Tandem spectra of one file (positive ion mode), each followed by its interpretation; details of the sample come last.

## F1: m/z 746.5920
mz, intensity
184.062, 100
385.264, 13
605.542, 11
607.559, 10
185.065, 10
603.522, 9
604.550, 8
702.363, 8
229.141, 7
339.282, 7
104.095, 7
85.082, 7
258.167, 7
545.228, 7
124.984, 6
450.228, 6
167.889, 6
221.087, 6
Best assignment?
No annotation. Observed at 7.6 min.

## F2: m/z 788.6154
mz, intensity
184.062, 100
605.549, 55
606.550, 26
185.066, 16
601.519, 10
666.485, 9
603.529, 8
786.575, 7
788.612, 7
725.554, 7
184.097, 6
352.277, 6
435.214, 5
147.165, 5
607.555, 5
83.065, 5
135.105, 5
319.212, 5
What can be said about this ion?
Ion formula probably C44H87NO8P+. Some main peaks are unassigned, so the spectrum may be mixed. Observed at 8.1 min.

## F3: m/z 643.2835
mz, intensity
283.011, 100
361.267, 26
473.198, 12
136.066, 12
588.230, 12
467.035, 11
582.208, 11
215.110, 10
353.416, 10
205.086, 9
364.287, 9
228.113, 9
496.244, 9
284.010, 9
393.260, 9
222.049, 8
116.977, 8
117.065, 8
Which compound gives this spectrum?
A weak lead: LPI 20:4, C29H49O12P, [M+Na]+. A better scan would help confirm this. Observed at 6.3 min.
Assigned peaks: 205.086 C12H13O3+; 393.260 C21H38NaO5+; 588.230 C25H42NaO12P+•

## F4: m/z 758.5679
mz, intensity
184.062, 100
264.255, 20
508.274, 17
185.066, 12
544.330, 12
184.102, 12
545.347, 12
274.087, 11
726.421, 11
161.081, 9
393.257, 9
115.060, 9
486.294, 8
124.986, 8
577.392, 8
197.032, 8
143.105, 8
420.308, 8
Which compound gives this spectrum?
Ion formula probably C42H81NO8P+. A better scan would help confirm this. Observed at 7.0 min.

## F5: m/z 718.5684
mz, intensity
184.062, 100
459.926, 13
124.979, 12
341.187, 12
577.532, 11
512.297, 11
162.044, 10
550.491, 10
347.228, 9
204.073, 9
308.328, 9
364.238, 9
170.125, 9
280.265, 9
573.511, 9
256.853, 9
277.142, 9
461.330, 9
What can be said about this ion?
Ion formula probably C40H81NO7P+. A better scan would help confirm this. Observed at 7.5 min.

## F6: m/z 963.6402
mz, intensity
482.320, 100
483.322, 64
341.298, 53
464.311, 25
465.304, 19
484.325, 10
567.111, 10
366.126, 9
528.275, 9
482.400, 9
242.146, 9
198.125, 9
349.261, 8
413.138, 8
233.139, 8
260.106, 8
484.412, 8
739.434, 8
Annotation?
Ion formula probably C46H97N2O14P2+. A better scan would help confirm this. Observed at 7.4 min.
Assigned peaks: 198.125 C7H21NO3P+; 233.139 C11H21O5+; 464.311 C23H47NO6P+

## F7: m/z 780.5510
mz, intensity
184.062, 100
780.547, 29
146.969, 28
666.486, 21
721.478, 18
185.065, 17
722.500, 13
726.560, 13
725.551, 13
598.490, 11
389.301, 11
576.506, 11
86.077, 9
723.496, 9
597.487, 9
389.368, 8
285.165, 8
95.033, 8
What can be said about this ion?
Ion formula probably C42H80NNaO8P+. Observed at 8.7 min.
Assigned peaks: 95.033 C2H7O4+; 389.301 C23H42NaO3+; 598.490 C33H70NNaO4P+ (loss of C9H10O4); 721.478 C39H71NaO8P+ (loss of C3H9N); 725.551 C42H78O7P+ (loss of H2NNaO); 726.560 C42H79O7P+•; 780.547 C42H80NNaO8P+ (precursor)

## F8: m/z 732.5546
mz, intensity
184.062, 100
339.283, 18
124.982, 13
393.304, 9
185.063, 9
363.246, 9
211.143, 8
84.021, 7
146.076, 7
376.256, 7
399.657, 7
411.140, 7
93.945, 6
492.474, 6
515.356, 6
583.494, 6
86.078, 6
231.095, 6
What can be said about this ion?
Ion formula probably C40H79NO8P+. Likely class: Glycerophospholipids. Observed at 7.6 min.
Assigned peaks: 492.474 C32H62NO2+

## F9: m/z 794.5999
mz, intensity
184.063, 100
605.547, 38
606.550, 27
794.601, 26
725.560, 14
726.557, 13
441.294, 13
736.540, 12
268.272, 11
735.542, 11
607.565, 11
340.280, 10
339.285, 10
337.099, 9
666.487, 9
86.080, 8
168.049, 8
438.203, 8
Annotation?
Ion formula probably C46H85NO7P+. A better scan would help confirm this. Observed at 8.1 min.

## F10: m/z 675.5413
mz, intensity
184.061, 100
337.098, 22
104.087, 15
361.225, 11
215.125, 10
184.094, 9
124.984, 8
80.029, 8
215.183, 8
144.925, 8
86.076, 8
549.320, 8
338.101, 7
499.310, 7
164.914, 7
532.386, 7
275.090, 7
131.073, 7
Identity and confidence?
Composition C37H76N2O6P+; not identified further. A better scan would help confirm this. Observed at 7.8 min.

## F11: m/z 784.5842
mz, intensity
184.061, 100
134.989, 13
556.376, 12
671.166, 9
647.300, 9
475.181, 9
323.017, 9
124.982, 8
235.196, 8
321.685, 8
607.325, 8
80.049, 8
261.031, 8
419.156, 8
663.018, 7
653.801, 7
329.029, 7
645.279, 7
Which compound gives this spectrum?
Probably PC 36:3, C44H82NO8P, as [M+H]+. Observed at 7.3 min.
Assigned peaks: 80.049 C5H6N+; 261.031 C13H10O4P+; 556.376 C30H55NO6P+

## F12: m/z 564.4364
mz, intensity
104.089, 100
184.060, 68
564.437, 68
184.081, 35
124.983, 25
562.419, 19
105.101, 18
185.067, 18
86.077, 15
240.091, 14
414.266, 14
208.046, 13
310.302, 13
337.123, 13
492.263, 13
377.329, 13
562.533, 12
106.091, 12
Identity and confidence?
Composition C30H63NO6P+; not identified further. A better scan would help confirm this. Some main peaks are unassigned, so the spectrum may be mixed. Observed at 8.6 min.

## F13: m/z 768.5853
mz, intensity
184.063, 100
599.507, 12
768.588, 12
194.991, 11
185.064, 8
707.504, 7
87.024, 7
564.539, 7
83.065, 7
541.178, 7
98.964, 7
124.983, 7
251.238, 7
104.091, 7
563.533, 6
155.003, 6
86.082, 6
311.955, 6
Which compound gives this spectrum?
Ion formula probably C44H83NO7P+. A better scan would help confirm this. Observed at 8.2 min.

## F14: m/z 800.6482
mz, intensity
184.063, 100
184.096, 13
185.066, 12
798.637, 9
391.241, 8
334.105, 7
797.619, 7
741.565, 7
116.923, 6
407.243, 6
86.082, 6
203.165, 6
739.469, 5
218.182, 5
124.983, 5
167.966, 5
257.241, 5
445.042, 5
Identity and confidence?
Composition C46H91NO7P+; not identified further. A better scan would help confirm this. Some main peaks are unassigned, so the spectrum may be mixed. Observed at 9.2 min.

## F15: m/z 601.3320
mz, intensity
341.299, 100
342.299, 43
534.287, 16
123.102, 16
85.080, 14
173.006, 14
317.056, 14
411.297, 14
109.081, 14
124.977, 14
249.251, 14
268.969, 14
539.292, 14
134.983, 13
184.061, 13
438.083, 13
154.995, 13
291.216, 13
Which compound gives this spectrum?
Ion formula probably C27H54O12P+. A better scan would help confirm this. Observed at 7.2 min.

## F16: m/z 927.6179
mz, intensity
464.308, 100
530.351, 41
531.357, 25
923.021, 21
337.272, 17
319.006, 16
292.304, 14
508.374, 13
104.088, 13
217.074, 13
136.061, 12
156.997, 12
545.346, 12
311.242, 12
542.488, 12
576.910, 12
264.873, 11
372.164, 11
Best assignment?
Ion formula probably C46H93N2O12P2+. This ion alone may not settle the call. Observed at 7.1 min.
Assigned peaks: 136.061 C4H10NO4+; 337.272 C21H37O3+; 508.374 C26H55NO6P+

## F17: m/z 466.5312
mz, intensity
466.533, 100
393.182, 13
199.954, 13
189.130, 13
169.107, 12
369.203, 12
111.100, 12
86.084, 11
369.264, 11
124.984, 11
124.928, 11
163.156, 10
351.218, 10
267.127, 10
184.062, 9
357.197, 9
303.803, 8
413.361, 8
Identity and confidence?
Ion formula probably C32H68N+. A better scan would help confirm this. Some main peaks are unassigned, so the spectrum may be mixed. Observed at 8.6 min.

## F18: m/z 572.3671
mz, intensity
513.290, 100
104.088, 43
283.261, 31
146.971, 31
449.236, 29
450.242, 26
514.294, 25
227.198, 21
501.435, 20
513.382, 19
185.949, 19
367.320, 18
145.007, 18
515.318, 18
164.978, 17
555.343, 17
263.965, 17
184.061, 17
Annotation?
Ion formula probably C28H56NNaO7P+. Observed at 7.6 min.

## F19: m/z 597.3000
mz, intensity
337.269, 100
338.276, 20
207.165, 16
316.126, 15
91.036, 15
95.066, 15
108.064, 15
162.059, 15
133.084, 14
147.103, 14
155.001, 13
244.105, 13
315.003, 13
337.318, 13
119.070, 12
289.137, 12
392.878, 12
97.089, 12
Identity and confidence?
Ion formula probably C27H50O12P+. A better scan would help confirm this. Observed at 6.3 min.

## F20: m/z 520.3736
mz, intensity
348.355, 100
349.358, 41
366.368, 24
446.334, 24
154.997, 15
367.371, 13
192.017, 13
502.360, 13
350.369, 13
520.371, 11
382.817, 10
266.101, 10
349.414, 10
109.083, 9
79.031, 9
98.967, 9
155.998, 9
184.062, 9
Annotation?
Ion formula probably C27H55NO6P+. A better scan would help confirm this. Observed at 8.4 min.

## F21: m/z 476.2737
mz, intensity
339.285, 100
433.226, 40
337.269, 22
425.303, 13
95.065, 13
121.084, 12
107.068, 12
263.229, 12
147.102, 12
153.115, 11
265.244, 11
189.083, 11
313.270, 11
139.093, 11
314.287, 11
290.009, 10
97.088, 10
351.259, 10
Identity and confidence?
Probably LPE 16:0, C21H44NO7P, as [M+Na]+. A better scan would help confirm this. Observed at 6.7 min.
Assigned peaks: 147.102 C7H15O3+; 337.269 C19H38NaO3+ (loss of C2H6NO4P); 339.285 C19H40NaO3+ (loss of C2H4NO4P)

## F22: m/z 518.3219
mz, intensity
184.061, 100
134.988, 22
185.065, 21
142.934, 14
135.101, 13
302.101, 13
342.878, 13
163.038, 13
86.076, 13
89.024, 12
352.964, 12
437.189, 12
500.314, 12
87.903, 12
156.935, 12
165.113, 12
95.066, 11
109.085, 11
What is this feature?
Ion formula probably C26H49NO7P+. A better scan would help confirm this. Observed at 6.2 min.

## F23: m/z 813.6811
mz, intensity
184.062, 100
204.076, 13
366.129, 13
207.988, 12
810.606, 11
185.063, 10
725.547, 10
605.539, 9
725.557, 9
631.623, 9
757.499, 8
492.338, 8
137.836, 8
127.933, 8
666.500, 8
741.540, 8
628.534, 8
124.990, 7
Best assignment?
A weak lead: SM 42:2;O2, C47H93N2O6P, [M+H]+. A better scan would help confirm this. Observed at 7.8 min.

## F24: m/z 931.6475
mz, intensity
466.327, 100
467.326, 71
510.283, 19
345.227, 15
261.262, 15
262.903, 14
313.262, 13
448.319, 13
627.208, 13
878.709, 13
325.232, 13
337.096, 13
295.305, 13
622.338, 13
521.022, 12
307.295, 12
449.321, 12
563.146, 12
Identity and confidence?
Composition C46H97N2O12P2+; not identified further. A better scan would help confirm this. Observed at 7.6 min.
Assigned peaks: 313.262 C21H33N2+; 325.232 C14H33N2O6+; 345.227 C18H33O6+; 466.327 C23H49NO6P+

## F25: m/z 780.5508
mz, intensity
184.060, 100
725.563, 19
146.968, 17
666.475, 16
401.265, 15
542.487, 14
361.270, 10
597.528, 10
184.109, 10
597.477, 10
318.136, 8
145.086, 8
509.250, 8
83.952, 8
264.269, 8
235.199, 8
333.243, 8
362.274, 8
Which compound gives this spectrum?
Ion formula probably C42H80NNaO8P+. Observed at 8.2 min.
Assigned peaks: 145.086 C7H13O3+; 264.269 C18H34N+; 333.243 C21H33O3+; 361.270 C21H38NaO3+; 597.528 C40H69O3+ (loss of C2H11NNaO5P)

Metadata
Source: Homo sapiens
Instrument: maXis
Study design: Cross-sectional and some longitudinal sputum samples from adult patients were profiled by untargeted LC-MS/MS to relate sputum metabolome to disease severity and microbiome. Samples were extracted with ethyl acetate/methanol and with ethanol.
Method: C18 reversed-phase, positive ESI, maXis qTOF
Material: sputum
Data set: Cross Sectional CF Sputum Samples
